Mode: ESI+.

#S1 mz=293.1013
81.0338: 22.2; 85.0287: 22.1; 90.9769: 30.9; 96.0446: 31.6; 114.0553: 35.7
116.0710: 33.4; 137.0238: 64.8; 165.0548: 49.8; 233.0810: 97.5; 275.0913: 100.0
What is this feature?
Neutral losses: H2O to 275.0913, C2H4O2 to 233.0810. By mass alone: 116.0710 C5H10NO2+, 114.0553 C5H8NO2+, 96.0446 C5H6NO+, 85.0287 C4H5O2+, 81.0338 C5H5O+. Observed at 83 s.

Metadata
Sample origin: Homo sapiens
Instrument: Q Exactive
Study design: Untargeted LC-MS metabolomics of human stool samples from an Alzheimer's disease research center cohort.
Material: stool
Dataset: U19 Stanford ADRC Samples
